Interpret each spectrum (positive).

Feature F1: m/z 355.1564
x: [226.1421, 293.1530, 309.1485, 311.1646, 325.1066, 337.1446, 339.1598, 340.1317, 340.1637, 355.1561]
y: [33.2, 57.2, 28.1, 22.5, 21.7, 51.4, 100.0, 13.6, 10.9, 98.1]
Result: Losses from the precursor: H2O to 337.1446, CO2 to 311.1646. No confident formula. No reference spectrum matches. Eluted at 3.5 min.

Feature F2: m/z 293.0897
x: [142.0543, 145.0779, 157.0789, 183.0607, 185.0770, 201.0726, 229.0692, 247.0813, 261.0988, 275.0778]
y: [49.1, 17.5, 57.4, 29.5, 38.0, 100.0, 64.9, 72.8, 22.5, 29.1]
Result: Losses from the precursor: H2O to 275.0778. No confident formula. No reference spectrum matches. Eluted at 3.3 min.

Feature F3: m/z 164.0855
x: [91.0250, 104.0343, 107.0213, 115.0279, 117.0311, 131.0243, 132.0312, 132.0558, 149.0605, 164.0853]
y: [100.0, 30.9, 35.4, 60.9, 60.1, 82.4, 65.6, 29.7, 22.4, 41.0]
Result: No confident formula. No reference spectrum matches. Eluted at 1.5 min.

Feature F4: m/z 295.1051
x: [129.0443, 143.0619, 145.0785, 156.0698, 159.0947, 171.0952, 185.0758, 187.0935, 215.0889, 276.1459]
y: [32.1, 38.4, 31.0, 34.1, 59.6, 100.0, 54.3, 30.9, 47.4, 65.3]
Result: By mass alone: 129.0443 C8H5N2+. No confident formula. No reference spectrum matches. Eluted at 2.6 min.

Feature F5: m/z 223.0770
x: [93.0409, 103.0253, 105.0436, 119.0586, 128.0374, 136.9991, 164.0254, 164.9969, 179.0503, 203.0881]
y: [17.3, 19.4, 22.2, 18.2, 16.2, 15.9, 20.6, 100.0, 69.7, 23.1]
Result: No confident formula. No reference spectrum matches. Eluted at 3.3 min.

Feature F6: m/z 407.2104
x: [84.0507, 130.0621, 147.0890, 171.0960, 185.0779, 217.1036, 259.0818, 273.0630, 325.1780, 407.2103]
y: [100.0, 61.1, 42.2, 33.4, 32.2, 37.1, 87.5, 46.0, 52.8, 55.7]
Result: No confident formula. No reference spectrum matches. Eluted at 2.9 min.

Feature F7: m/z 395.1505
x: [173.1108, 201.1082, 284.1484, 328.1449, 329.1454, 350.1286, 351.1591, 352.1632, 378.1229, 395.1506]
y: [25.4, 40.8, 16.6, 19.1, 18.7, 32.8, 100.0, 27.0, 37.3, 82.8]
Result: Losses from the precursor: NH3 to 378.1229, CO2 to 351.1591, CH3NO to 350.1286. No confident formula. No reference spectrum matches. Eluted at 3.3 min.

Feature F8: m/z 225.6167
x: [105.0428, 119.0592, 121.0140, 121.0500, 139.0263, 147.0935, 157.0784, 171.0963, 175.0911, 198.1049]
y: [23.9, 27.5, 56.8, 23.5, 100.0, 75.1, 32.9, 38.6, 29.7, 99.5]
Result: No confident formula. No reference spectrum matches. Eluted at 2.7 min.

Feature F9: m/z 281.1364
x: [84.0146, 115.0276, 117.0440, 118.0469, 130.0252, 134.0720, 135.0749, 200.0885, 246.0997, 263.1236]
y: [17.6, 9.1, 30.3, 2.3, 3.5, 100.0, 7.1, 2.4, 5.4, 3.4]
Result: By mass alone: 117.0440 C7H5N2+. Ranked ion formulas (unconfirmed): C11H17N6O3+ (54% of fragment height). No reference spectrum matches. Eluted at 1.2 min.

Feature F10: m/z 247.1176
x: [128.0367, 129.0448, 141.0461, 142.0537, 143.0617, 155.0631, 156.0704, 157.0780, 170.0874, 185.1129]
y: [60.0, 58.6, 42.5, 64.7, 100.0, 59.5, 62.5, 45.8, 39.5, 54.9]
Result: By mass alone: 129.0448 C8H5N2+. No confident formula. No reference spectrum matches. Eluted at 2.5 min.

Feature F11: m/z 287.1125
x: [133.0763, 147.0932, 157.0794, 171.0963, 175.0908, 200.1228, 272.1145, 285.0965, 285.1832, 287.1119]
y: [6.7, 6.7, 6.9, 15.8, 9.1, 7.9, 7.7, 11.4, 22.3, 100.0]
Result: Tentative composition C12H16N4NaO3+. This ion alone may not settle the call. Eluted at 3.1 min.

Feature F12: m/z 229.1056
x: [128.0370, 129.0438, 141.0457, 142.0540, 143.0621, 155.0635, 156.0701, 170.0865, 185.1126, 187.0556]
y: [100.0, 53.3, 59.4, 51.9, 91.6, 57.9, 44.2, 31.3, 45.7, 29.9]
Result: No confident formula. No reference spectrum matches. Eluted at 2.5 min.

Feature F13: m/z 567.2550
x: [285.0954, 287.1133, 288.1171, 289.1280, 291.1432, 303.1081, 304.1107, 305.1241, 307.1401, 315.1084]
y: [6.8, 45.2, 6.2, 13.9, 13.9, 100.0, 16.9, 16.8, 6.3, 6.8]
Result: Tentative composition C26H36N6NaO7+. Eluted at 3.1 min.
Peaks:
- 315.1084 C15H15N4O4+
- 305.1241 C14H17N4O4+

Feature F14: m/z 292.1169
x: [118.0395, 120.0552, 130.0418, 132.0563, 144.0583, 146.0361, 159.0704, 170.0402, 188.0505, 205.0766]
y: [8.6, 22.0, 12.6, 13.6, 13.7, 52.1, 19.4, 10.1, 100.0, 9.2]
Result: By mass alone: 120.0552 C6H6N3+, 118.0395 C6H4N3+. No confident formula. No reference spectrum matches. Eluted at 1.6 min.

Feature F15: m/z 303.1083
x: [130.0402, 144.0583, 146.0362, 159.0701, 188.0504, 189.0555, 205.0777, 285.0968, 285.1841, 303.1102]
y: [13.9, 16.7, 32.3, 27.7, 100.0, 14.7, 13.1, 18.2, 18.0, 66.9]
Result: Losses from the precursor: H2O to 285.0968. No confident formula. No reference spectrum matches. Eluted at 2.5 min.

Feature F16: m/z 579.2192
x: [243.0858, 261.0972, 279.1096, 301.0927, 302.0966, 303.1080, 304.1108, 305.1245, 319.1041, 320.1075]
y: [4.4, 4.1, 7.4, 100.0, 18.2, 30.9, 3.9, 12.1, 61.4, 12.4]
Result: Ranked ion formulas (unconfirmed): C27H35N2O12+ (95% of fragment height). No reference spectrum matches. Eluted at 2.9 min.

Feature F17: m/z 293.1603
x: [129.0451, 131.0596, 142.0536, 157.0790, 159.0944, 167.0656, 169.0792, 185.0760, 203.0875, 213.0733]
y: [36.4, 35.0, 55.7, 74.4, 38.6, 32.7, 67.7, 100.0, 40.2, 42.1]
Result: By mass alone: 131.0596 C8H7N2+, 129.0451 C8H5N2+. No confident formula. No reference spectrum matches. Eluted at 2.6 min.

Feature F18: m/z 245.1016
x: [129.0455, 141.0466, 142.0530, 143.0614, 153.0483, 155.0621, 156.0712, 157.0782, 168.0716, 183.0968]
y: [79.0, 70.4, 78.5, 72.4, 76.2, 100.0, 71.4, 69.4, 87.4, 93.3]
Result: No confident formula. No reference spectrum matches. Eluted at 2.9 min.

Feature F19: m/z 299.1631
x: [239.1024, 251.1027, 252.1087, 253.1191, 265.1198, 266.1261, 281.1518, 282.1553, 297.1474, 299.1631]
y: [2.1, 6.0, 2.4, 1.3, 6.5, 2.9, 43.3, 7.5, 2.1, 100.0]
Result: Tentative composition C17H24NaO3+. Eluted at 3.5 min.
Peaks:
- 299.1631 C17H24NaO3+ precursor
- 281.1518 C17H22NaO2+

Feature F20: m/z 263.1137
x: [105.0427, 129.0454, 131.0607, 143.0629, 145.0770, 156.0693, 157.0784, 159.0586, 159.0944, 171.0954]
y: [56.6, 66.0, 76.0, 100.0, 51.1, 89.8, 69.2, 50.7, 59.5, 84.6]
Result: By mass alone: 131.0607 C8H7N2+. No confident formula. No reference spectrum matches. Eluted at 2.6 min.

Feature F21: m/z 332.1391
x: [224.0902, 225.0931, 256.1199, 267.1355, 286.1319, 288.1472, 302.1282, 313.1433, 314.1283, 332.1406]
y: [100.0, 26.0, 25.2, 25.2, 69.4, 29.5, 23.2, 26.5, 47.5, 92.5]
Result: Losses from the precursor: H2O to 314.1283, CH2O to 302.1282, CO2 to 288.1472, CH2O2 to 286.1319. No confident formula. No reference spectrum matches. Eluted at 3.4 min.

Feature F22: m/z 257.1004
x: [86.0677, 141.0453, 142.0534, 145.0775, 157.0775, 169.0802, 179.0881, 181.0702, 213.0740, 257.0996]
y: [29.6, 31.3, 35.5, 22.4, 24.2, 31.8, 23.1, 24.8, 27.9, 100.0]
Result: No confident formula. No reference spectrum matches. Eluted at 3.0 min.

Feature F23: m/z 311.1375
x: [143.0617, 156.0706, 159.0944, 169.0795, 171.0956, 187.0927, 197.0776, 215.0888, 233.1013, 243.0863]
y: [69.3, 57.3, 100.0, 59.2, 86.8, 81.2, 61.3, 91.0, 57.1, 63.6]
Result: The ion at 156.0706 would be the monomer if this is a proton-bound dimer. No confident formula. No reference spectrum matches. Eluted at 3.1 min.

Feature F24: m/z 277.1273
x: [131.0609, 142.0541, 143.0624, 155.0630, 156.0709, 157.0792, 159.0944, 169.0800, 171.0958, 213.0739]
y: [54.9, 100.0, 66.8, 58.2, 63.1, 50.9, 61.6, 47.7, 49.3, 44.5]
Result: No confident formula. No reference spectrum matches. Eluted at 2.8 min.

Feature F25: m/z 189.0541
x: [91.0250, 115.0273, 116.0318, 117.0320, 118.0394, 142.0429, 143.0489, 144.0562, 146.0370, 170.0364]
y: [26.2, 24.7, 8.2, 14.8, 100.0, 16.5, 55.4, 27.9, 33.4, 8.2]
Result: Losses from the precursor: CH2O2 to 143.0489. By mass alone: 118.0394 C6H4N3+. No confident formula. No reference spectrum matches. Eluted at 1.1 min.

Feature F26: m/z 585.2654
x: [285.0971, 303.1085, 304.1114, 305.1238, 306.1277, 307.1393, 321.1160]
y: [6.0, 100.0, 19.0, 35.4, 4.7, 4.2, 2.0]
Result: Ranked ion formulas (unconfirmed): C27H41N2O12+ (100% of fragment height). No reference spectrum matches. Eluted at 2.5 min.

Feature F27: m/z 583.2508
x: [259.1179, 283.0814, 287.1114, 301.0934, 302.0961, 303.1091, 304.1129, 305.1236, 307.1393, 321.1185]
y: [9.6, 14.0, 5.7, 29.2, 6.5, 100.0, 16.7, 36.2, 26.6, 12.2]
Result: Ranked ion formulas (unconfirmed): C27H39N2O12+ (94% of fragment height). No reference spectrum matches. Eluted at 3.0 min.

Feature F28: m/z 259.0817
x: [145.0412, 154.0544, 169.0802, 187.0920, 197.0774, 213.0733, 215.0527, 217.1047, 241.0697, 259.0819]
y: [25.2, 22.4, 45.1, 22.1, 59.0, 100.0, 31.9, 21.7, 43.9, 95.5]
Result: Losses from the precursor: H2O to 241.0697. No confident formula. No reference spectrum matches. Eluted at 3.4 min.

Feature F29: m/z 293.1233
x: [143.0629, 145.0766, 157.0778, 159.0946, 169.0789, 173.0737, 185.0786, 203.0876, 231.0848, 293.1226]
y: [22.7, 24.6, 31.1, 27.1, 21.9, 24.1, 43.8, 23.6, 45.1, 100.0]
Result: No confident formula. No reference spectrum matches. Eluted at 2.8 min.

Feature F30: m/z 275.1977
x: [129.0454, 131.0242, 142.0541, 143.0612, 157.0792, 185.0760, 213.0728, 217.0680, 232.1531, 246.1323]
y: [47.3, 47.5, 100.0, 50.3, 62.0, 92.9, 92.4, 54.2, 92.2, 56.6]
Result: No confident formula. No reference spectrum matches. Eluted at 3.0 min.

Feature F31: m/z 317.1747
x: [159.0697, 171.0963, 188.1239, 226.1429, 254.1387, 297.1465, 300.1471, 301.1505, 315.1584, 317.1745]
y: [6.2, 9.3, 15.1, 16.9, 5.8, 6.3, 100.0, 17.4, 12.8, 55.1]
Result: Losses from the precursor: NH3 to 300.1471. Ranked ion formulas (unconfirmed): C13H26N4O3P+ (59% of fragment height). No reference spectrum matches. Eluted at 2.9 min.

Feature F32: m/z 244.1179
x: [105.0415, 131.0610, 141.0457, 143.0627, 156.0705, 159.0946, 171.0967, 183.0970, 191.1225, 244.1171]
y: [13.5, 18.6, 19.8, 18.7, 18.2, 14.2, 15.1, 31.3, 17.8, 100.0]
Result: No confident formula. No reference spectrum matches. Eluted at 3.5 min.

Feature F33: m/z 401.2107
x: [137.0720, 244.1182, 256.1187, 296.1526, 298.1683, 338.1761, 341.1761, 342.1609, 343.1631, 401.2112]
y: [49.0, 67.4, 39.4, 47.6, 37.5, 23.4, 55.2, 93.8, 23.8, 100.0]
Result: No confident formula. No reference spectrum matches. Eluted at 3.3 min.

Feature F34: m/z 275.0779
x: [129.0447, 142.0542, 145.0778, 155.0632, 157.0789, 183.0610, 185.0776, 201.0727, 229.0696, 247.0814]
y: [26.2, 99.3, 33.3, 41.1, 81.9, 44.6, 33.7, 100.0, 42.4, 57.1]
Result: Losses from the precursor: CO to 247.0814. By mass alone: 129.0447 C8H5N2+. No confident formula. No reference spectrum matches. Eluted at 3.3 min.

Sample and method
Organism or sample type: Lactarius scrobiculatus
Instrument: impact HD
Extract: methanol
Material: mushroom fruiting body tissue
Setting: wild collected, mushroom festival, rural
Dataset: Mount Pisgah Mushrooms 2019 Samples
